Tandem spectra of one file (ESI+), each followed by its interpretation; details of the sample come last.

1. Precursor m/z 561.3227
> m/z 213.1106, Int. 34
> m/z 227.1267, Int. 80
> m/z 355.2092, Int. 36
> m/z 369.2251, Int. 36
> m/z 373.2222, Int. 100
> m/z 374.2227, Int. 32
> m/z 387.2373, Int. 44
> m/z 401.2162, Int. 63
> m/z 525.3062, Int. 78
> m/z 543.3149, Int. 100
Best ion formula, uncertain: C28H49O11+. RT = 295 s.
Peak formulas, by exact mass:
  213.1106: C11H17O4+
  227.1267: C12H19O4+
  355.2092: C19H31O6+
  369.2251: C20H33O6+ (C8H16O5 lost)
  373.2222: C19H33O7+ (C9H16O4 lost)
  387.2373: C20H35O7+ (C8H14O4 lost)
  401.2162: C20H33O8+ (C8H16O3 lost)
  525.3062: C28H45O9+ (2 H2O lost)
  543.3149: C28H47O10+ (H2O lost)

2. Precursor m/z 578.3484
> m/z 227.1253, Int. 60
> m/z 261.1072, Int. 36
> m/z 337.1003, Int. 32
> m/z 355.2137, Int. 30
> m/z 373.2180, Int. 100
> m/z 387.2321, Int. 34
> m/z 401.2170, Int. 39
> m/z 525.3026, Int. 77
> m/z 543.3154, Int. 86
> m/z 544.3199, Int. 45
Best ion formula, uncertain: C28H52NO11+. A better scan would help confirm this. RT = 295 s.
Peak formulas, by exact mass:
  227.1253: C12H19O4+
  355.2137: C19H31O6+
  373.2180: C19H33O7+
  387.2321: C20H35O7+ (C8H17NO4 lost)
  401.2170: C20H33O8+ (C8H19NO3 lost)
  525.3026: C28H45O9+ (2 H2O + NH3 lost)
  543.3154: C28H47O10+ (H2O + NH3 lost)

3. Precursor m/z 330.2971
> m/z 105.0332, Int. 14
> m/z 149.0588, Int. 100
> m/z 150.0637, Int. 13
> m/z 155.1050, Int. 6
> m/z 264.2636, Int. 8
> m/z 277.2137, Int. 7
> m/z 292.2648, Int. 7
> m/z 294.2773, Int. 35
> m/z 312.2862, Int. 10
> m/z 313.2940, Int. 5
Best ion formula, uncertain: C19H40NO3+. A better scan would help confirm this. RT = 298 s

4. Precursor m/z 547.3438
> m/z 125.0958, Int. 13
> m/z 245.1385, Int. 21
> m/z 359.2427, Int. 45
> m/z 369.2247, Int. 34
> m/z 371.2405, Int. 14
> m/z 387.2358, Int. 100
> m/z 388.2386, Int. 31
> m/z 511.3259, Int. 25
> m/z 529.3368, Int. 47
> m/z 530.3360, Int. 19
Best ion formula, uncertain: C28H51O10+. RT = 299 s.
Peak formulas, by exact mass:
  125.0958: C8H13O+
  245.1385: C12H21O5+
  359.2427: C19H35O6+ (C9H16O4 lost)
  369.2247: C20H33O6+ (C8H18O4 lost)
  371.2405: C20H35O6+ (C8H16O4 lost)
  387.2358: C20H35O7+ (C8H16O3 lost)
  511.3259: C28H47O8+ (2 H2O lost)
  529.3368: C28H49O9+ (H2O lost)

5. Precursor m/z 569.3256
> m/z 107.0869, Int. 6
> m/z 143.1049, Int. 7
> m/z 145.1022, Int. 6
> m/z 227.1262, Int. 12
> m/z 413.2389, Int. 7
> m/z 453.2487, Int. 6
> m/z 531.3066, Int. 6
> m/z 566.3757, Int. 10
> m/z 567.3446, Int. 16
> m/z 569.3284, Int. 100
Best ion formula, uncertain: C28H50NaO10+. This ion alone may not settle the call. RT = 299 s

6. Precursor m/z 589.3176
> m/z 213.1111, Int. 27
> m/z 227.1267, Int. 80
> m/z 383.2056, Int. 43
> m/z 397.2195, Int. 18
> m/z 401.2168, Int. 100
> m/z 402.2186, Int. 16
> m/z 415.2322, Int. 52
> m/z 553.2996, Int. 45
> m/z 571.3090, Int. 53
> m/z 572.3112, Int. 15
Best ion formula, uncertain: C29H49O12+. RT = 300 s.
Peak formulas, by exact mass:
  213.1111: C11H17O4+
  227.1267: C12H19O4+
  383.2056: C20H31O7+
  397.2195: C21H33O7+ (C8H16O5 lost)
  401.2168: C20H33O8+ (C9H16O4 lost)
  415.2322: C21H35O8+ (C8H14O4 lost)
  553.2996: C29H45O10+ (2 H2O lost)
  571.3090: C29H47O11+ (H2O lost)

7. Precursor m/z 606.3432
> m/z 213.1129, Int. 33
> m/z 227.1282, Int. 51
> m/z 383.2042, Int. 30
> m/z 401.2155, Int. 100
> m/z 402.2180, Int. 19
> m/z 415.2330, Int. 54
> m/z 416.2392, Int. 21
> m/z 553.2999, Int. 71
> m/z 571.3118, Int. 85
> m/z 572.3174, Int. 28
Best ion formula, uncertain: C29H52NO12+. RT = 300 s.
Peak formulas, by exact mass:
  213.1129: C11H17O4+
  227.1282: C12H19O4+
  383.2042: C20H31O7+
  401.2155: C20H33O8+
  415.2330: C21H35O8+ (C8H17NO4 lost)
  553.2999: C29H45O10+ (2 H2O + NH3 lost)
  571.3118: C29H47O11+ (H2O + NH3 lost)

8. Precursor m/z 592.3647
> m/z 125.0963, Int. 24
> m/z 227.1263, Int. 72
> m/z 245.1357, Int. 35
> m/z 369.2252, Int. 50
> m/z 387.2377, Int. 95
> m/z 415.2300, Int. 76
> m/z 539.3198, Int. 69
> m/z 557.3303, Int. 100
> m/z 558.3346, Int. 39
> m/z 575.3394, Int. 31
Best ion formula, uncertain: C29H54NO11+. RT = 306 s.
Peak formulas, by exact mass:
  125.0963: C8H13O+
  227.1263: C12H19O4+
  245.1357: C12H21O5+
  369.2252: C20H33O6+
  387.2377: C20H35O7+
  415.2300: C21H35O8+ (C8H19NO3 lost)
  539.3198: C29H47O9+ (2 H2O + NH3 lost)
  557.3303: C29H49O10+ (H2O + NH3 lost)
  575.3394: C29H51O11+ (NH3 lost)

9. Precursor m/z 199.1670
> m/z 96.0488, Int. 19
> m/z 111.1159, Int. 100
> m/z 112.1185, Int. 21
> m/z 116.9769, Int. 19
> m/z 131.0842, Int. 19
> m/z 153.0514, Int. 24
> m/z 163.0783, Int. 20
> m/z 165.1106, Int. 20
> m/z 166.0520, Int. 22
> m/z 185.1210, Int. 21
Best ion formula, uncertain: C12H23O2+. A better scan would help confirm this. RT = 307 s

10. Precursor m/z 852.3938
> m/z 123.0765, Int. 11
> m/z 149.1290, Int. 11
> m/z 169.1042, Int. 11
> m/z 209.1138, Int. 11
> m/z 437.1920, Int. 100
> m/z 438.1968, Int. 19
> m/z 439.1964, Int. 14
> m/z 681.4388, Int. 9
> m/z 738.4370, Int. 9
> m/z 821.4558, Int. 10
Best ion formula, uncertain: C48H60NaO12+. What was isolated is the M+1 isotope of that ion. RT = 311 s

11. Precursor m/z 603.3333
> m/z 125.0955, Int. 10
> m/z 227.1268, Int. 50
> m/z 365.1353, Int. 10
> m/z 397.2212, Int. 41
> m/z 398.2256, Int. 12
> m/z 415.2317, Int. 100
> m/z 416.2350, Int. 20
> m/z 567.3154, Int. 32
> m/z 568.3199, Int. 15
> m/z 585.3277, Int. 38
Best ion formula, uncertain: C30H51O12+. RT = 311 s.
Peak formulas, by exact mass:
  125.0955: C8H13O+
  227.1268: C12H19O4+
  397.2212: C21H33O7+
  415.2317: C21H35O8+ (C9H16O4 lost)
  567.3154: C30H47O10+ (2 H2O lost)
  585.3277: C30H49O11+ (H2O lost)

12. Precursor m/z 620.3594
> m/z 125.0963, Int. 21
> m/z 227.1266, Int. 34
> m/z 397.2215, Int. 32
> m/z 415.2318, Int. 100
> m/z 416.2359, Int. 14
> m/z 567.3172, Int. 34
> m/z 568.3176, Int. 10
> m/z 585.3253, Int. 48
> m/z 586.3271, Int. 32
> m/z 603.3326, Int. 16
Best ion formula, uncertain: C30H54NO12+. RT = 312 s.
Peak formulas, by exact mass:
  125.0963: C8H13O+
  227.1266: C12H19O4+
  397.2215: C21H33O7+
  415.2318: C21H35O8+
  567.3172: C30H47O10+ (2 H2O + NH3 lost)
  585.3253: C30H49O11+ (H2O + NH3 lost)
  603.3326: C30H51O12+ (NH3 lost)

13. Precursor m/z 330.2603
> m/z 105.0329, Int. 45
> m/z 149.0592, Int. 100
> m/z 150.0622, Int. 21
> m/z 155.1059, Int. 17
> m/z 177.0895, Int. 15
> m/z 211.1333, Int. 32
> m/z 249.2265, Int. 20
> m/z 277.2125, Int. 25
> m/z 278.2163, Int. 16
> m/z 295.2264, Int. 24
Best ion formula, uncertain: C18H36NO4+. A better scan would help confirm this. RT = 313 s.
Peak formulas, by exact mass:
  105.0329: C7H5O+
  149.0592: C9H9O2+ (C9H27NO2 lost)
  155.1059: C9H15O2+ (C9H21NO2 lost)
  177.0895: C11H13O2+ (C7H23NO2 lost)
  277.2125: C18H29O2+ (2 H2O + NH3 lost)
  295.2264: C18H31O3+ (H2O + NH3 lost)

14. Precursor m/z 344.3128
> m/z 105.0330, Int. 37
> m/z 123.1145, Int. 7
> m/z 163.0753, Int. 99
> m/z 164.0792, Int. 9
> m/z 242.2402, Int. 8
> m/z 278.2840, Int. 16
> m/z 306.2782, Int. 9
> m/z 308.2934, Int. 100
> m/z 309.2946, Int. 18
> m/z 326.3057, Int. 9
Likely formula C20H41NO3 ([M+H]+, ion C20H42NO3+). RT = 314 s

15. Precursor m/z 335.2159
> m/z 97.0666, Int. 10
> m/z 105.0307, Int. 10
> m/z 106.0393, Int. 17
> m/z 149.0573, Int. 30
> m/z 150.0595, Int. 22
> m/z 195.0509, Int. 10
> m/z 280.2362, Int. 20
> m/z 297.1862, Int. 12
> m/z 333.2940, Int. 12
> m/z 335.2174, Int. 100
Best ion formula, uncertain: C18H32NaO4+. This ion alone may not settle the call. RT = 314 s

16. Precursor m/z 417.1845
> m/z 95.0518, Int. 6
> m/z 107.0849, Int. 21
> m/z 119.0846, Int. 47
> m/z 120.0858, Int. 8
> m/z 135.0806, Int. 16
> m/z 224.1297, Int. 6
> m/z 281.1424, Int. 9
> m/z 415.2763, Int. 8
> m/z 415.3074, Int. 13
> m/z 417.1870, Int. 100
Best ion formula, uncertain: C21H30NaO7+. A better scan would help confirm this. RT = 315 s.
Peak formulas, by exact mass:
  107.0849: C8H11+
  119.0846: C9H11+
  135.0806: C9H11O+
  417.1870: C21H30NaO7+ (precursor)

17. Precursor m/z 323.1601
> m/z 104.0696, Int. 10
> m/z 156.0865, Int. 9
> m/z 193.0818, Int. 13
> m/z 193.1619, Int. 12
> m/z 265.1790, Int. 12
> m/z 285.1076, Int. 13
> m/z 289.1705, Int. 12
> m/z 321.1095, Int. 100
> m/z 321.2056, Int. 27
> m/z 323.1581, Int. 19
Best ion formula, uncertain: C21H23O3+. A better scan would help confirm this. Much of the strong signal is not assigned to this ion. RT = 315 s

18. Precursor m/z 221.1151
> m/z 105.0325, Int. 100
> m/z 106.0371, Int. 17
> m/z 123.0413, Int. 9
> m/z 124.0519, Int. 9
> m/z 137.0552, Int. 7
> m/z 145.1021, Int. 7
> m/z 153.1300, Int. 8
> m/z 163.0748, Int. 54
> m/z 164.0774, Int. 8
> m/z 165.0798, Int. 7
Likely formula C13H16O3 ([M+H]+, ion C13H17O3+). A better scan would help confirm this. RT = 316 s.
Peak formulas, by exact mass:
  105.0325: C7H5O+ (C6H12O2 lost)
  145.1021: C11H13+ (C2H4O3 lost)
  163.0748: C10H11O2+ (C3H6O lost)

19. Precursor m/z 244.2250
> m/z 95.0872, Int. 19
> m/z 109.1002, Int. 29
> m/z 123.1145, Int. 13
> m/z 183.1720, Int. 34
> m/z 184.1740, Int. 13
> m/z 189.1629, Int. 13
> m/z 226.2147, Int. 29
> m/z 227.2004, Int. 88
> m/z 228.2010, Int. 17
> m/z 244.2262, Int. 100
[M+H]+ of C14H29NO2; a weak lead is N-lauroylethanolamine, CCCCCCCCCCCC(=O)NCCO or something close to it. RT = 317 s.
Peak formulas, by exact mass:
  109.1002: C8H13+ (C6H17NO2 lost)
  123.1145: C9H15+ (C5H15NO2 lost)
  183.1720: C12H23O+ (C2H7NO lost)
  226.2147: C14H28NO+ (H2O lost)
  227.2004: C14H27O2+ (NH3 lost)
  244.2262: C14H30NO2+ (precursor)
Possible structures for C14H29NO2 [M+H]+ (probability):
  52% N-lauroylethanolamine, CCCCCCCCCCCC(=O)NCCO
  48% none of these

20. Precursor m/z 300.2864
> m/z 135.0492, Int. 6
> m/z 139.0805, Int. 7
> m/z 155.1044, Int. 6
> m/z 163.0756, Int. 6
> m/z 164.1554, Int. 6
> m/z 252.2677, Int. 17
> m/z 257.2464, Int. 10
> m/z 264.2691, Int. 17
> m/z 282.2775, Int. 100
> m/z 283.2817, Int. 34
The ion is C18H38NO2+. A better scan would help confirm this. RT = 319 s.
Peak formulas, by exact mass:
  155.1044: C9H15O2+ (C9H23N lost)
  252.2677: C17H34N+ (CH4O2 lost)
  257.2464: C16H33O2+ (C2H5N lost)
  264.2691: C18H34N+ (2 H2O lost)
  282.2775: C18H36NO+ (H2O lost)

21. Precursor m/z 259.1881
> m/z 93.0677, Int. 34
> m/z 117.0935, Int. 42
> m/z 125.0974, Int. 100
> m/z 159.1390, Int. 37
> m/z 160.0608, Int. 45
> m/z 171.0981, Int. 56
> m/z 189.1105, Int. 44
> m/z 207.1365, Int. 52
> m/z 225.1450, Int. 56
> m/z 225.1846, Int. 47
Best ion formula, uncertain: C14H27O4+. A better scan would help confirm this. RT = 326 s

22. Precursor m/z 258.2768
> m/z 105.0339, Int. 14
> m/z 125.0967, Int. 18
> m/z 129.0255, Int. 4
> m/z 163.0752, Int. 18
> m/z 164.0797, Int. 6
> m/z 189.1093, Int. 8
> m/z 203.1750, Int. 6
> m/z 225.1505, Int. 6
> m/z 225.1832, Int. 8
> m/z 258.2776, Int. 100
Best ion formula, uncertain: C16H36NO+. A better scan would help confirm this. RT = 327 s

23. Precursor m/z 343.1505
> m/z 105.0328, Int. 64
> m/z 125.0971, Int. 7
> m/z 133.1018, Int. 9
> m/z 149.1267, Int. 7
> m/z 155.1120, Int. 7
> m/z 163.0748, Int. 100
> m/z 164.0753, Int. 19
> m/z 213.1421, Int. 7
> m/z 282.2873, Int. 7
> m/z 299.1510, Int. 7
[M+H]+ of C20H22O5; a weak lead is Di(propylene glycol) dibenzoate, CC(COCC(C)OC(=O)c1ccccc1)OC(=O)c1ccccc1 or something close to it. A better scan would help confirm this. RT = 329 s.
Peak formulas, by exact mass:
  105.0328: C7H5O+
  125.0971: C8H13O+
  133.1018: C10H13+
  163.0748: C10H11O2+ (C10H12O3 lost)
Possible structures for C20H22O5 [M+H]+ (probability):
  42% Di(propylene glycol) dibenzoate, CC(COCC(C)OC(=O)c1ccccc1)OC(=O)c1ccccc1
  7% 2-(2-benzoyloxypropoxy)propyl benzoate, CC(COC(=O)c1ccccc1)OCC(C)OC(=O)c1ccccc1
  4% 3-(3-benzoyloxypropoxy)propyl benzoate, O=C(OCCCOCCCOC(=O)c1ccccc1)c1ccccc1
  47% none of these

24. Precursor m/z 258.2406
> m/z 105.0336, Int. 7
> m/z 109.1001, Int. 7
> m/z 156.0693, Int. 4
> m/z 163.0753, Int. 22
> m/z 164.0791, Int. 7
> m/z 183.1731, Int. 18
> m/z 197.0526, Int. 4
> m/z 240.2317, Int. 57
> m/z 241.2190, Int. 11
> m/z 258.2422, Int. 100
Best ion formula, uncertain: C15H32NO2+. RT = 329 s.
Peak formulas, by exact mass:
  109.1001: C8H13+ (C7H19NO2 lost)
  183.1731: C12H23O+ (C3H9NO lost)
  240.2317: C15H30NO+ (H2O lost)
  258.2422: C15H32NO2+ (precursor)

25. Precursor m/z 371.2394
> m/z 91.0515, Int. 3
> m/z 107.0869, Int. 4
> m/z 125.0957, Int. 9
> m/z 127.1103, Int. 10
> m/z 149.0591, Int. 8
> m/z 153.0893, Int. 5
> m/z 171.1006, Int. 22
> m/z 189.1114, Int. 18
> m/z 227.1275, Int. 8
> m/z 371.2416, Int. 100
Best ion formula, uncertain: C20H35O6+. A better scan would help confirm this. RT = 330 s.
Peak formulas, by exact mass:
  125.0957: C8H13O+
  127.1103: C8H15O+
  149.0591: C9H9O2+
  153.0893: C9H13O2+
  171.1006: C9H15O3+
  189.1114: C9H17O4+ (C11H18O2 lost)
  227.1275: C12H19O4+ (C8H16O2 lost)
  371.2416: C20H35O6+ (precursor)

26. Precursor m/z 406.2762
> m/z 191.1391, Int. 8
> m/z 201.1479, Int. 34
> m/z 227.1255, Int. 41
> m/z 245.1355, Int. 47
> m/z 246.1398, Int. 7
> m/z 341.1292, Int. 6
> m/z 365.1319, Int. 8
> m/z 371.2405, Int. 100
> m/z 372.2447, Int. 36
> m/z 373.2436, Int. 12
Best ion formula, uncertain: C20H40NO7+. RT = 331 s.
Peak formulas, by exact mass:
  201.1479: C11H21O3+
  245.1355: C12H21O5+ (C8H19NO2 lost)
  371.2405: C20H35O6+ (H2O + NH3 lost)

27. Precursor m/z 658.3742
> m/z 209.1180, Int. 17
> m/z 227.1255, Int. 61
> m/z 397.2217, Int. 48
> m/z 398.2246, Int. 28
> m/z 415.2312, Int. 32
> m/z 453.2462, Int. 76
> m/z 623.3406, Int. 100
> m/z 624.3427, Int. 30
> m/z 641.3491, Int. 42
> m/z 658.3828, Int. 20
Likely formula C33H52O12 ([M+NH4]+, ion C33H56NO12+). A better scan would help confirm this. RT = 332 s.
Peak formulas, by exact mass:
  227.1255: C12H19O4+
  397.2217: C21H33O7+
  415.2312: C21H35O8+
  453.2462: C24H37O8+
  623.3406: C33H51O11+ (H2O + NH3 lost)
  641.3491: C33H53O12+ (NH3 lost)

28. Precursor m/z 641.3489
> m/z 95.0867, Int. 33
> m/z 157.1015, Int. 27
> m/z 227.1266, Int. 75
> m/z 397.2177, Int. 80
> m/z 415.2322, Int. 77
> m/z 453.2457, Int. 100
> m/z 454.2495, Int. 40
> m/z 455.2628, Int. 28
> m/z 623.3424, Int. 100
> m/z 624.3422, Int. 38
Best ion formula, uncertain: C33H53O12+. This ion alone may not settle the call. RT = 332 s.
Peak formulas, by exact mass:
  95.0867: C7H11+
  157.1015: C12H13+
  227.1266: C12H19O4+
  397.2177: C21H33O7+
  415.2322: C21H35O8+
  453.2457: C24H37O8+ (C9H16O4 lost)
  455.2628: C24H39O8+ (C9H14O4 lost)
  623.3424: C33H51O11+ (H2O lost)

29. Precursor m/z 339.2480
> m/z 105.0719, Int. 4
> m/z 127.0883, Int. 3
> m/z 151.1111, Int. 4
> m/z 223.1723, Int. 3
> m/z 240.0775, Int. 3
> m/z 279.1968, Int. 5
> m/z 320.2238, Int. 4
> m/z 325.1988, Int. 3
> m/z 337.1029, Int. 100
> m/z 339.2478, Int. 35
Best ion formula, uncertain: C18H36NaO4+. A better scan would help confirm this. Much of the strong signal is not assigned to this ion. RT = 334 s

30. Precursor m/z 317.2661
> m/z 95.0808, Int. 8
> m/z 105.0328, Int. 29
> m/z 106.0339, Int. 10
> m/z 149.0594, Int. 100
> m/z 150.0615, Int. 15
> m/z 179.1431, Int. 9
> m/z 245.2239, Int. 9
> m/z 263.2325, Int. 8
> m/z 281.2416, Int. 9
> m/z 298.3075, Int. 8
Best ion formula, uncertain: C18H37O4+. A better scan would help confirm this. RT = 334 s

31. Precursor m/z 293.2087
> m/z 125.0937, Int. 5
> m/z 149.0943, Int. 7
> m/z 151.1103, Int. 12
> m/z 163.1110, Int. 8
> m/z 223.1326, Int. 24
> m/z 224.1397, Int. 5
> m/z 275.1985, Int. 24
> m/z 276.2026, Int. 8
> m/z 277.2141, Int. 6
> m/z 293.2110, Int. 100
Best ion formula, uncertain: C18H29O3+. RT = 335 s.
Peak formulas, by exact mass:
  125.0937: C8H13O+ (C10H16O2 lost)
  149.0943: C10H13O+ (C8H16O2 lost)
  151.1103: C10H15O+ (C8H14O2 lost)
  163.1110: C11H15O+ (C7H14O2 lost)
  223.1326: C13H19O3+ (C5H10 lost)
  275.1985: C18H27O2+ (H2O lost)
  293.2110: C18H29O3+ (precursor)

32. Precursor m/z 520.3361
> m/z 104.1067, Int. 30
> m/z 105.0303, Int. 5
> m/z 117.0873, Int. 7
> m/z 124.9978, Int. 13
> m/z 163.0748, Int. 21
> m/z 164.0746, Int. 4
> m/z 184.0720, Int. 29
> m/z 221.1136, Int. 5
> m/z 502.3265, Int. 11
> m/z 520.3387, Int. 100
Tentatively the lipid LPC 18:2 (C26H50NO7P, [M+H]+). RT = 338 s.
Peak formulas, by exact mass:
  104.1067: C5H14NO+
  124.9978: C2H6O4P+
  163.0748: C10H11O2+
  184.0720: C5H15NO4P+
  221.1136: C13H17O3+
  502.3265: C26H49NO6P+ (H2O lost)
  520.3387: C26H51NO7P+ (precursor)

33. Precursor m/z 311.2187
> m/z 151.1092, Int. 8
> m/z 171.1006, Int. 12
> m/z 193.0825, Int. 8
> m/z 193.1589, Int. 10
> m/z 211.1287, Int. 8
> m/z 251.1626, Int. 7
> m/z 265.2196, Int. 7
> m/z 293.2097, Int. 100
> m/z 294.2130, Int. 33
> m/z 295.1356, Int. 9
Best ion formula, uncertain: C18H31O4+. RT = 339 s.
Peak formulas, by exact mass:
  151.1092: C10H15O+ (C8H16O3 lost)
  171.1006: C9H15O3+ (C9H16O lost)
  193.1589: C13H21O+ (C5H10O3 lost)
  251.1626: C15H23O3+ (C3H8O lost)
  293.2097: C18H29O3+ (H2O lost)

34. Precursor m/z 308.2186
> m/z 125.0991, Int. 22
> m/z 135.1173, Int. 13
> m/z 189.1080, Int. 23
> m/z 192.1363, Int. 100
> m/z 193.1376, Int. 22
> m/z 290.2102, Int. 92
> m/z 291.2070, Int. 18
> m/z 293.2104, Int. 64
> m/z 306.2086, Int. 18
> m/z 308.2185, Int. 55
Best ion formula, uncertain: C18H30NO3+. A better scan would help confirm this. RT = 339 s.
Peak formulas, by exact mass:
  135.1173: C10H15+ (C8H15NO3 lost)
  192.1363: C12H18NO+ (C6H12O2 lost)
  290.2102: C18H28NO2+ (H2O lost)
  308.2185: C18H30NO3+ (precursor)

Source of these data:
Source: Homo sapiens
Instrument: maXis
Material: skin swab
Project: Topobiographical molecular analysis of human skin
